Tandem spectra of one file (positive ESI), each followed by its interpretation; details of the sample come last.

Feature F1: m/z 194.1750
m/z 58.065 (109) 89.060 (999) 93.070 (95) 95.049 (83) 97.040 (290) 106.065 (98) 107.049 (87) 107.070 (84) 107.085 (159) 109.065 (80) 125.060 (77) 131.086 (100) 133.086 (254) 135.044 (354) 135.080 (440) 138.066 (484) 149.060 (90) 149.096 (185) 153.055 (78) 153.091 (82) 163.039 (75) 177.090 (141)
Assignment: By mass alone: 107.070 C4H11O3+. No confident formula. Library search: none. RT = 1.6 min

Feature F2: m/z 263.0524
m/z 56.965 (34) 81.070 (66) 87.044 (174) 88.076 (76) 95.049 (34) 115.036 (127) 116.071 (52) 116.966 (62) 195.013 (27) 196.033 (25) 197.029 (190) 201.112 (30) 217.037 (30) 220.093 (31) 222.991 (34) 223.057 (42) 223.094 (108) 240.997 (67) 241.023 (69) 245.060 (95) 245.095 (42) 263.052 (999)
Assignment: By mass alone: 116.071 C5H10NO2+, 95.049 C6H7O+, 88.076 C4H10NO+, 87.044 C4H7O2+, 81.070 C6H9+. No confident formula. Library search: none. RT = 1.6 min

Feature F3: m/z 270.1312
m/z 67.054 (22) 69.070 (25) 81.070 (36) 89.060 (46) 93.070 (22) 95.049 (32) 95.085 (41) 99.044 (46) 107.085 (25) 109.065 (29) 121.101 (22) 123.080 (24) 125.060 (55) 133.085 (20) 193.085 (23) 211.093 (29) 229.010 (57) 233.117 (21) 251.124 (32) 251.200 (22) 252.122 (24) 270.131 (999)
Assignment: The ion is C11H21NNaO5+. Another ion of the same compound would help confirm this. RT = 1.6 min.
Assigned peaks: 270.131: C11H21NNaO5+ (precursor) | 193.085: C11H13O3+ (H8NNaO2 lost) | 133.085: C6H13O3+ (C5H8NNaO2 lost) | 125.060: C7H9O2+ (C4H12NNaO3 lost) | 123.080: C8H11O+ (C3H10NNaO4 lost) | 121.101: C9H13+ (C2H8NNaO5 lost) | 109.065: C7H9O+ (C4H12NNaO4 lost) | 107.085: C8H11+ (C3H10NNaO5 lost) | 99.044: C5H7O2+ (C6H14NNaO3 lost) | 95.085: C7H11+ (C4H10NNaO5 lost) | 95.049: C6H7O+ (C5H14NNaO4 lost) | 93.070: C7H9+ (C4H12NNaO5 lost) | 89.060: C4H9O2+ (C7H12NNaO3 lost) | 81.070: C6H9+ (C5H12NNaO5 lost) | 69.070: C5H9+ | 67.054: C5H7+

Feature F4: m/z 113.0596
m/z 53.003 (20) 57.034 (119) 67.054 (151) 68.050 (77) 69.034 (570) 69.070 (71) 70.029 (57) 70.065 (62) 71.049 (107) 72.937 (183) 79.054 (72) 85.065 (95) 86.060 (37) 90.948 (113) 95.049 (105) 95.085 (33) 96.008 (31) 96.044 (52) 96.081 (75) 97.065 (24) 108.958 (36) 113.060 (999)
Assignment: Mass differences fit H2O to 95.049, CO to 85.065, C2H2O to 71.049, CH2O2 to 67.054. By mass alone: 95.049 C6H7O+, 85.065 C5H9O+, 79.054 C6H7+, 71.049 C4H7O+, 70.029 C3H4NO+, 69.070 C5H9+, 69.034 C4H5O+, 68.050 C4H6N+, 67.054 C5H7+, 57.034 C3H5O+. No confident formula. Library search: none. RT = 1.7 min

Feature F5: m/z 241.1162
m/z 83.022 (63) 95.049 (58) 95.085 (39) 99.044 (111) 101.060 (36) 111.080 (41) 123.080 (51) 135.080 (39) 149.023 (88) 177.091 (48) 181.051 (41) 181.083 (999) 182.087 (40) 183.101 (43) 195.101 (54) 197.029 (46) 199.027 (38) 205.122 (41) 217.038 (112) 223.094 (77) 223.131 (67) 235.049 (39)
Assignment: By mass alone: 123.080 C8H11O+, 99.044 C5H7O2+. No confident formula. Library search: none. RT = 1.7 min

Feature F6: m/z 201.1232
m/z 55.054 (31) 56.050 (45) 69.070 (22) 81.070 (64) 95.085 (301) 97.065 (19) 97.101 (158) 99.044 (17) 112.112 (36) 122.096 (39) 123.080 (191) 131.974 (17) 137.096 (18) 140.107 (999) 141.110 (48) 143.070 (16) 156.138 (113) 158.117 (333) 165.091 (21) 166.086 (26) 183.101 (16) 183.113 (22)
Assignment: The ion is C9H17N2O3+. This scan alone may not settle the call. RT = 1.7 min.
Assigned peaks: 158.117: C8H16NO2+ (HNCO lost) | 140.107: C8H14NO+ (CH3NO2 lost) | 123.080: C8H11O+ (CH6N2O2 lost) | 97.101: C7H13+ (C2H4N2O3 lost) | 95.085: C7H11+ (C2H6N2O3 lost) | 81.070: C6H9+ (C3H8N2O3 lost) | 56.050: C3H6N+ (C6H11NO3 lost)

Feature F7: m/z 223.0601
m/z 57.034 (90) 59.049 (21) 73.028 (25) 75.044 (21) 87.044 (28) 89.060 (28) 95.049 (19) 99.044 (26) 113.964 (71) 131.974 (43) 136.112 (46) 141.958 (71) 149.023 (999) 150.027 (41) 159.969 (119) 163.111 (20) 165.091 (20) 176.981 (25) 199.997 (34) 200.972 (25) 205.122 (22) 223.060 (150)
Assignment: Tentative composition C11H11O5+. RT = 1.8 min.
Assigned peaks: 223.060: C11H11O5+ (precursor) | 149.023: C8H5O3+ (C3H6O2 lost) | 57.034: C3H5O+ (C8H6O4 lost)

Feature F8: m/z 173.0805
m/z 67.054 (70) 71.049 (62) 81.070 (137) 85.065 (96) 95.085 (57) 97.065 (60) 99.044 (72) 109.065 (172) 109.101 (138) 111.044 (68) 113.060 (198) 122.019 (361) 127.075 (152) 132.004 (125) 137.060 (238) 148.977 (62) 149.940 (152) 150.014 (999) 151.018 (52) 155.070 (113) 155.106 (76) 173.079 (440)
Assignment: The ion is C8H13O4+. Some main peaks are unassigned, so the spectrum may be mixed. RT = 1.8 min

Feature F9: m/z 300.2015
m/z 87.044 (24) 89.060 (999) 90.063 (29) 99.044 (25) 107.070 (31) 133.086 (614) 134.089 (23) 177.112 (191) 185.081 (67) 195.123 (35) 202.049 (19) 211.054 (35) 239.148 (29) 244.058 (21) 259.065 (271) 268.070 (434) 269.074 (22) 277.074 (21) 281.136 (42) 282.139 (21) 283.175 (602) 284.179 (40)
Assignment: Tentatively Hexaethylene glycol, OCCOCCOCCOCCOCCOCCO (C12H26O7, [M+NH4]+). RT = 1.9 min.
Structure candidates for C12H26O7 [M+NH4]+, most likely first: Hexaethylene glycol, OCCOCCOCCOCCOCCOCCO: 0.65 | not listed: 0.35
Assigned peaks: 283.175: C12H27O7+ (NH3 lost) | 133.086: C6H13O3+ (C6H17NO4 lost) | 89.060: C4H9O2+

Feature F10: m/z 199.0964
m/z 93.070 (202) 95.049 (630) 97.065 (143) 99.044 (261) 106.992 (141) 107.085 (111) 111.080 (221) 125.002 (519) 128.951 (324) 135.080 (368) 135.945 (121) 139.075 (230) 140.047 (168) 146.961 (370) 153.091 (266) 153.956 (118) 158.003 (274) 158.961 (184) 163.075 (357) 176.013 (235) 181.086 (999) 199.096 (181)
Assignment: Likely formula C10H14O4 ([M+H]+, ion C10H15O4+). RT = 1.9 min.
Structure candidates for C10H14O4 [M+H]+, most likely first: 1-(2-methyl-5-oxooxolan-2-yl)pentane-1,4-dione, CC(=O)CCC(=O)C1(C)CCC(=O)O1: 0.31 | Stagonolide d, CC1OC(=O)CCC(O)C=CC2OC12: 0.04 | not listed: 0.65
Assigned peaks: 199.096: C10H15O4+ (precursor) | 181.086: C10H13O3+ (H2O lost) | 163.075: C10H11O2+ (2 H2O lost) | 153.091: C9H13O2+ (CH2O2 lost) | 140.047: C7H8O3+• | 139.075: C8H11O2+ (C2H4O2 lost) | 135.080: C9H11O+ (CH2O2 + H2O lost) | 111.080: C7H11O+ (C3H4O3 lost) | 107.085: C8H11+ (C2H4O4 lost) | 99.044: C5H7O2+ (C5H8O2 lost) | 97.065: C6H9O+ (C4H6O3 lost) | 95.049: C6H7O+ (C4H8O3 lost) | 93.070: C7H9+ (C3H6O4 lost)

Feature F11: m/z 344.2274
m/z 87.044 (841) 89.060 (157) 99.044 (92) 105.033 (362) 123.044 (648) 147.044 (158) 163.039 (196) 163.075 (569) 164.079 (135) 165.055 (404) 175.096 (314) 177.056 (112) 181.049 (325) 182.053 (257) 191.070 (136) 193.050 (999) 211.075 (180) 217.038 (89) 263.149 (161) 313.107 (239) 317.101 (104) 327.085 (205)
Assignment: Tentative composition C14H34NO8+. RT = 1.9 min.
Assigned peaks: 263.149: C12H23O6+ (C2H11NO2 lost) | 175.096: C8H15O4+ (C6H19NO4 lost) | 165.055: C9H9O3+ (C5H25NO5 lost) | 163.075: C10H11O2+ (C4H23NO6 lost) | 147.044: C9H7O2+ (C5H27NO6 lost) | 123.044: C7H7O2+ | 105.033: C7H5O+ | 99.044: C5H7O2+ | 89.060: C4H9O2+ | 87.044: C4H7O2+

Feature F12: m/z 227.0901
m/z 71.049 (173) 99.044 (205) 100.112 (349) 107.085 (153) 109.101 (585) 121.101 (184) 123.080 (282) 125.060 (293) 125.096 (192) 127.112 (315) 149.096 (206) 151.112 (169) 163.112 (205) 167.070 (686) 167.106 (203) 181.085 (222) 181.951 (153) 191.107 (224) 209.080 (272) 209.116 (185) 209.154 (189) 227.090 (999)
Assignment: Likely formula C11H14O5 ([M+H]+, ion C11H15O5+). RT = 2.0 min.
Assigned peaks: 227.090: C11H15O5+ (precursor) | 181.085: C10H13O3+ (CH2O2 lost) | 167.070: C9H11O3+ (C2H4O2 lost) | 149.096: C10H13O+ (CH2O4 lost) | 127.112: C8H15O+ (C3O4 lost) | 125.096: C8H13O+ (C3H2O4 lost) | 125.060: C7H9O2+ (C4H6O3 lost) | 123.080: C8H11O+ (C3H4O4 lost) | 121.101: C9H13+ (C2H2O5 lost) | 109.101: C8H13+ (C3H2O5 lost) | 107.085: C8H11+ (C3H4O5 lost) | 99.044: C5H7O2+ (C6H8O3 lost) | 71.049: C4H7O+ (C7H8O4 lost)

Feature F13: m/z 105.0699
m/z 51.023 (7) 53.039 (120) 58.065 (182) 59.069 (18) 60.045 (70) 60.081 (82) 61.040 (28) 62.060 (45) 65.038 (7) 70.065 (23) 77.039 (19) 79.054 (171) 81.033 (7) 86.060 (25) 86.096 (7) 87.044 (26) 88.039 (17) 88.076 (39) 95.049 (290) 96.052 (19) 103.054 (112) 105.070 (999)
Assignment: The ion is C8H9+. RT = 2.0 min

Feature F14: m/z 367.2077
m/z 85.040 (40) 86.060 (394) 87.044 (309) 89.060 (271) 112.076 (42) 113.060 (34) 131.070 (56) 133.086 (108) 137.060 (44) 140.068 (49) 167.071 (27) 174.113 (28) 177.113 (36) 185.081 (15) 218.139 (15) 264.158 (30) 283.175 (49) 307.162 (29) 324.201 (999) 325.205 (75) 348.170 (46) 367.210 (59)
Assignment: Mass differences fit HNCO to 324.201. By mass alone: 133.086 C6H13O3+, 131.070 C6H11O3+, 89.060 C4H9O2+, 87.044 C4H7O2+, 86.060 C4H8NO+. Often a marker: 89.060 (polyethylene glycol unit); isomers are possible. Formula candidates: C15H31N2O8+ 0.13. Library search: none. RT = 2.0 min

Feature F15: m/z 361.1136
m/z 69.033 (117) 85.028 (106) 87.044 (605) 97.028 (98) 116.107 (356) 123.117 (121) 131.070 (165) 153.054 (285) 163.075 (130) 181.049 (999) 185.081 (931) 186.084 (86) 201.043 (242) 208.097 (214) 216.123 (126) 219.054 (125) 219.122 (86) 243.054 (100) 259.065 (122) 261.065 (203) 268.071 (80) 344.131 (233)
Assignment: Tentative composition C15H21O10+. This scan alone may not settle the call. RT = 2.1 min.
Assigned peaks: 259.065: C7H15O10+ (C8H6 lost) | 185.081: C9H13O4+ (C6H8O6 lost) | 181.049: C9H9O4+ (C6H12O6 lost) | 163.075: C10H11O2+ (C5H10O8 lost) | 153.054: C8H9O3+ | 131.070: C6H11O3+ | 123.117: C9H15+ | 97.028: C5H5O2+ | 87.044: C4H7O2+ | 85.028: C4H5O2+ | 69.033: C4H5O+

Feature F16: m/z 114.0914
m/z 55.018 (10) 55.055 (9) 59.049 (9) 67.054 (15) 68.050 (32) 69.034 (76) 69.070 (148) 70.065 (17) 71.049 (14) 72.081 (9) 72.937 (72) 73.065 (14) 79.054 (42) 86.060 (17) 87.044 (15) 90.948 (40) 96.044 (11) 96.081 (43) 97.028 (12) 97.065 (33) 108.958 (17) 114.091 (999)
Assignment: The ion is C6H12NO+. RT = 2.1 min.
Structure candidates, most likely first: Aminocaproic acid, NCCCCCC(=O)O as [M+H-H2O]+: 0.30 | Caprolactam, OC1=NCCCCC1 as [M+H]+: 0.18 | 5-amino-3-methylpentanoic acid, CC(CCN)CC(=O)O as [M+H-H2O]+: 0.04 | not listed: 0.48
Assigned peaks: 114.091: C6H12NO+ (precursor) | 97.065: C6H9O+ (NH3 lost) | 96.081: C6H10N+ (H2O lost) | 86.060: C4H8NO+ (C2H4 lost) | 79.054: C6H7+ (H2O + NH3 lost) | 73.065: C4H9O+ (C2H3N lost) | 72.081: C4H10N+ (C2H2O lost) | 71.049: C4H7O+ (C2H5N lost) | 70.065: C4H8N+ (C2H4O lost) | 69.070: C5H9+ (CH3NO lost) | 69.034: C4H5O+ (C2H7N lost) | 68.050: C4H6N+ (C2H6O lost) | 67.054: C5H7+ (CH5NO lost) | 59.049: C3H7O+ (C3H5N lost) | 55.055: C4H7+ (C2H5NO lost) | 55.018: C3H3O+ (C3H9N lost)

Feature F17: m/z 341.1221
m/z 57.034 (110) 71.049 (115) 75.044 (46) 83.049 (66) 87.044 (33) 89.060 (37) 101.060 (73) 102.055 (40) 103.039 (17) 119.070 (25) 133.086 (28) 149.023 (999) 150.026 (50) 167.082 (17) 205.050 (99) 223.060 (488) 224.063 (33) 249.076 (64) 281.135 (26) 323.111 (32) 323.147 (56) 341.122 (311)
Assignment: Tentative composition C16H21O8+. RT = 2.2 min.
Assigned peaks: 341.122: C16H21O8+ (precursor) | 249.076: C13H13O5+ (C3H8O3 lost) | 223.060: C11H11O5+ (C5H10O3 lost) | 205.050: C11H9O4+ (C5H12O4 lost) | 149.023: C8H5O3+ (C8H16O5 lost) | 101.060: C5H9O2+ | 83.049: C5H7O+ | 75.044: C3H7O2+ | 71.049: C4H7O+ | 57.034: C3H5O+

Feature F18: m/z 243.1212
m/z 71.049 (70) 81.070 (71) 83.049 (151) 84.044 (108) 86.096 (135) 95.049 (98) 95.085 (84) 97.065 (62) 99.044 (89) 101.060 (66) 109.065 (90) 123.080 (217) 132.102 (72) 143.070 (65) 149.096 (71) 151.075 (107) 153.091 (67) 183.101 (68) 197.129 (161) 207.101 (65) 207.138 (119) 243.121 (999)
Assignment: Mass differences fit 2 H2O to 207.101, C2H4O2 to 183.101. By mass alone: 153.091 C9H13O2+, 149.096 C10H13O+, 143.070 C7H11O3+, 132.102 C6H14NO2+, 123.080 C8H11O+, 109.065 C7H9O+, 101.060 C5H9O2+, 99.044 C5H7O2+, 97.065 C6H9O+, 95.085 C7H11+, 95.049 C6H7O+, 86.096 C5H12N+, 84.044 C4H6NO+, 83.049 C5H7O+, 81.070 C6H9+, 71.049 C4H7O+. Often a marker: 86.096 (leucine or isoleucine immonium), 84.044 (glutamate or glutamine fragment); isomers are possible. No confident formula. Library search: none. RT = 2.2 min

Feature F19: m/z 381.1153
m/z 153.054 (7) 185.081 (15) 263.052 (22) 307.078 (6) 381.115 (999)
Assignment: Likely formula C16H22O9 ([M+Na]+, ion C16H22NaO9+). RT = 2.2 min.
Structure candidates for C16H22O9 [M+Na]+, most likely first: O=C(OCC(O)CO)c1ccccc1C(=O)OCC(CO)(CO)CO: 0.13 | not listed: 0.87
Assigned peaks: 381.115: C16H22NaO9+ (precursor) | 307.078: C13H16NaO7+ (C3H6O2 lost) | 263.052: C11H12NaO6+ (C5H10O3 lost) | 185.081: C9H13O4+ (C7H9NaO5 lost) | 153.054: C8H9O3+

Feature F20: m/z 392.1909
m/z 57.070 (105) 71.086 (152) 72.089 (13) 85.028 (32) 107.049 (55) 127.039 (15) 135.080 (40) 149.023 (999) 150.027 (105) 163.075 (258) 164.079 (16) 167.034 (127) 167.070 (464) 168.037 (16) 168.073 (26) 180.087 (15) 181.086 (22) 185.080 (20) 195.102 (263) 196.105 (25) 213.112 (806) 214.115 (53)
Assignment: [M+NH4]+ of C17H26O9; a weak lead is Dihydrosyringin, COc1cc(CCCO)cc(OC)c1OC1OC(CO)C(O)C(O)C1O or something close to it. RT = 2.2 min.
Structure candidates for C17H26O9 [M+NH4]+, most likely first: Dihydrosyringin, COc1cc(CCCO)cc(OC)c1OC1OC(CO)C(O)C(O)C1O: 0.34 | not listed: 0.66
Assigned peaks: 213.112: C11H17O4+ (C6H13NO5 lost) | 195.102: C11H15O3+ (C6H15NO6 lost) | 167.070: C9H11O3+ | 167.034: C8H7O4+ | 163.075: C10H11O2+ | 149.023: C8H5O3+ | 135.080: C9H11O+ | 107.049: C7H7O+ | 71.086: C5H11+ | 57.070: C4H9+

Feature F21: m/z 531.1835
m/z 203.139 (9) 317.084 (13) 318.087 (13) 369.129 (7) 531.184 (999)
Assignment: Tentative composition C25H32NaO11+. This scan alone may not settle the call. RT = 2.4 min

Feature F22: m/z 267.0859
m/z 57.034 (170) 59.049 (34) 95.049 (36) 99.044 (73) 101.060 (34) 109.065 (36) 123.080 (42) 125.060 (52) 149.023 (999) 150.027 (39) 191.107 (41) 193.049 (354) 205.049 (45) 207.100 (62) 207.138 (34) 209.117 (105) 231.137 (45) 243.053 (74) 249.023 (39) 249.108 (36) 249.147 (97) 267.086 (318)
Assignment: Likely formula C13H14O6 ([M+H]+, ion C13H15O6+). RT = 2.4 min.
Structure candidates for C13H14O6 [M+H]+, most likely first: O=C(OCCO)c1ccccc1C(=O)OCC1CO1: 0.35 | not listed: 0.65
Assigned peaks: 267.086: C13H15O6+ (precursor) | 205.049: C11H9O4+ (C2H6O2 lost) | 193.049: C10H9O4+ (C3H6O2 lost) | 149.023: C8H5O3+ (C5H10O3 lost) | 125.060: C7H9O2+ (C6H6O4 lost) | 123.080: C8H11O+ (C5H4O5 lost) | 99.044: C5H7O2+ (C8H8O4 lost) | 57.034: C3H5O+

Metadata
Source given for the study: built environment
Acquired on: Q Exactive
Run details: material: metal surface swab; method: C18 positive ESI Q Exactive Plus; setting: teaching building; surface location: stair_handrail; extract: 50% ethanol
Title: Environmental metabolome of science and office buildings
